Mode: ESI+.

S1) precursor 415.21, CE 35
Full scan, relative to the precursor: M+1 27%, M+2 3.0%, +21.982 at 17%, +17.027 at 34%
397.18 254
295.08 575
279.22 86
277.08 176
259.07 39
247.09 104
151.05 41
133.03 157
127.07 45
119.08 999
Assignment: Tentative composition C24H31O6+. The call may need more than this one scan. Retention 10.4 min.

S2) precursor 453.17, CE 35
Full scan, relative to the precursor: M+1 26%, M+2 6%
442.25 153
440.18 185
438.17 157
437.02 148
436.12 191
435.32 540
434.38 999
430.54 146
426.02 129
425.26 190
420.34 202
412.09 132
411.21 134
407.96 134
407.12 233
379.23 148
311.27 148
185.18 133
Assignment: Tentative composition C24H25N2O7+. The call may need more than this one scan. Retention 10.4 min.

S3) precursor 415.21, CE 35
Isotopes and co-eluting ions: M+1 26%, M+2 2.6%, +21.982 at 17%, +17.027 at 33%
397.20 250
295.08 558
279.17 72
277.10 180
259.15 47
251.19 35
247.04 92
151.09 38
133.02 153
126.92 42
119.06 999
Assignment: Tentative composition C24H31O6+. The call may need more than this one scan. Retention 10.4 min.

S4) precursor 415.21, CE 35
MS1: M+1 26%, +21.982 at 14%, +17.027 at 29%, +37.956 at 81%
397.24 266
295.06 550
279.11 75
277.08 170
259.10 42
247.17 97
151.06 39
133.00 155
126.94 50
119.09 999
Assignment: Tentative composition C24H31O6+. The call may need more than this one scan. Retention 10.4 min.

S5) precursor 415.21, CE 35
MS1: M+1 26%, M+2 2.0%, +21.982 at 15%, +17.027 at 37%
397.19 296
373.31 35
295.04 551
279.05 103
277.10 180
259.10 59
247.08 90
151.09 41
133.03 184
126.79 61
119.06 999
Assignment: Tentative composition C24H31O6+. The call may need more than this one scan. Retention 10.4 min.

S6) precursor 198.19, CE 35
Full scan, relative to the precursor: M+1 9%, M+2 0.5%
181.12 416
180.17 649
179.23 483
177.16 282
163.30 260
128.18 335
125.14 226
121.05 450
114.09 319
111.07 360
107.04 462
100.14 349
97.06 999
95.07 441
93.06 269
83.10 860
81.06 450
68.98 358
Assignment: Tentative composition C12H24NO+. The call may need more than this one scan. Retention 10.4 min.

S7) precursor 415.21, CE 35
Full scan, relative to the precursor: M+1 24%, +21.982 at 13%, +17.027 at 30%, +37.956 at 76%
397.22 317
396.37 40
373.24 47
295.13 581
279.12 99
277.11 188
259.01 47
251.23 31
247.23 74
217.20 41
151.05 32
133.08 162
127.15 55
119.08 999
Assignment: Tentative composition C24H31O6+. The call may need more than this one scan. Retention 10.4 min.

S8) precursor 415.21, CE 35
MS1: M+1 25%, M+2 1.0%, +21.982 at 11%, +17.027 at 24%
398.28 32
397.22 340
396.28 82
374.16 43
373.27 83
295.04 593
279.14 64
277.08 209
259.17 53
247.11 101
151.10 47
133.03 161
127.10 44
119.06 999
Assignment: Tentative composition C24H31O6+. The call may need more than this one scan. Retention 10.5 min.

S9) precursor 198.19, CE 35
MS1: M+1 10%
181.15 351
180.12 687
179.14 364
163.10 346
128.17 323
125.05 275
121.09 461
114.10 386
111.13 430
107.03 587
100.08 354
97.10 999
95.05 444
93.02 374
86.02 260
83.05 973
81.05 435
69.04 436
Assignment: Tentative composition C12H24NO+. The call may need more than this one scan. Retention 10.5 min.

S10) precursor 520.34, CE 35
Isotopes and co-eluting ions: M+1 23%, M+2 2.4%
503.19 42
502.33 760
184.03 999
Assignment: Tentative composition C26H51NO7P+. The call may need more than this one scan. (p = 0.79). Retention 10.5 min.

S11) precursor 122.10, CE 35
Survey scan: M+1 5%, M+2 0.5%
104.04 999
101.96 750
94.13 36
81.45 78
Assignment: Tentative composition C8H12N+. The call may need more than this one scan. Retention 10.5 min.

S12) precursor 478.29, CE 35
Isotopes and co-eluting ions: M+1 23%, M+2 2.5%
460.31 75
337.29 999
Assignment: Tentative composition C23H45NO7P+. The call may need more than this one scan. (p = 0.77). Retention 10.5 min.

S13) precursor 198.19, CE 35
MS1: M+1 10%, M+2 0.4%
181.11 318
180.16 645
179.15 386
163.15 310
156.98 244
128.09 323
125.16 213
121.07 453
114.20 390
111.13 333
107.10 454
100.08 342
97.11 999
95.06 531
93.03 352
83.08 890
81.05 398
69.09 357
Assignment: Tentative composition C12H24NO+. The call may need more than this one scan. Retention 10.5 min.

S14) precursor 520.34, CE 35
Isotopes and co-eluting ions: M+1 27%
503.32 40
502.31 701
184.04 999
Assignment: Tentative composition C26H51NO7P+. The call may need more than this one scan. (p = 0.79). Retention 10.5 min.

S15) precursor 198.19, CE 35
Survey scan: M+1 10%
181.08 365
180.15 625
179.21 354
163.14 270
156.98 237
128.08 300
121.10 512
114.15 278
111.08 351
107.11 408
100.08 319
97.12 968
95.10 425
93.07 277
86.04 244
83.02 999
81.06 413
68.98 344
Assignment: Tentative composition C12H24NO+. The call may need more than this one scan. Retention 10.5 min.

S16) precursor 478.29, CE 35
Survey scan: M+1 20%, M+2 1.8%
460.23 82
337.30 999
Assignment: Tentative composition C23H45NO7P+. The call may need more than this one scan. (p = 0.76). Retention 10.5 min.

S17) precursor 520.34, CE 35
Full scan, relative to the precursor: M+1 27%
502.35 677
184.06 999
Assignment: Tentative composition C26H51NO7P+. The call may need more than this one scan. Retention 10.5 min.

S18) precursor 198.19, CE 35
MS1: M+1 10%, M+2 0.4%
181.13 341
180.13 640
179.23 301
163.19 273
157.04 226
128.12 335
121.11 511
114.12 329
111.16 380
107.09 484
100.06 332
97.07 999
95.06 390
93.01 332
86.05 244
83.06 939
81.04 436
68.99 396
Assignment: Tentative composition C12H24NO+. The call may need more than this one scan. Retention 10.5 min.

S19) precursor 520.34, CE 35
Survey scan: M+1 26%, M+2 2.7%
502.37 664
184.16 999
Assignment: Tentative composition C26H51NO7P+. The call may need more than this one scan. Retention 10.5 min.

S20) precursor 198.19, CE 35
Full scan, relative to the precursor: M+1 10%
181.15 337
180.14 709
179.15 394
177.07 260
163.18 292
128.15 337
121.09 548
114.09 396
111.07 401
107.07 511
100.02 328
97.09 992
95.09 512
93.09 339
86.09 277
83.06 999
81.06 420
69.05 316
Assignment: Tentative composition C12H24NO+. The call may need more than this one scan. Retention 10.5 min.

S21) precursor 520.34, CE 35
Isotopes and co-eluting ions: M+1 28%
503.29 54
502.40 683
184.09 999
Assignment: Tentative composition C26H51NO7P+. The call may need more than this one scan. Retention 10.5 min.

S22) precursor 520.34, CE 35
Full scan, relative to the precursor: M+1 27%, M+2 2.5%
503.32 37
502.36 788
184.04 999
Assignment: Tentative composition C26H51NO7P+. The call may need more than this one scan. Retention 10.6 min.

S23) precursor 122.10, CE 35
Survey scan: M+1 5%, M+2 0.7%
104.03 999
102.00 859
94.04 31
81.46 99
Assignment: Tentative composition C8H12N+. The call may need more than this one scan. Retention 10.6 min.

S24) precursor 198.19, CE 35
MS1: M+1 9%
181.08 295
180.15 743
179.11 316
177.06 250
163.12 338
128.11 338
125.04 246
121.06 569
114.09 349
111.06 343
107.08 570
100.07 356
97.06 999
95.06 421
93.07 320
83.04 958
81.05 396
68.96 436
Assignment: Tentative composition C12H24NO+. The call may need more than this one scan. Retention 10.6 min.

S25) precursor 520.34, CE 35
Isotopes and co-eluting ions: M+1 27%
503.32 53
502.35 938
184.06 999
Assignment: Tentative composition C26H51NO7P+. The call may need more than this one scan. Retention 10.6 min.

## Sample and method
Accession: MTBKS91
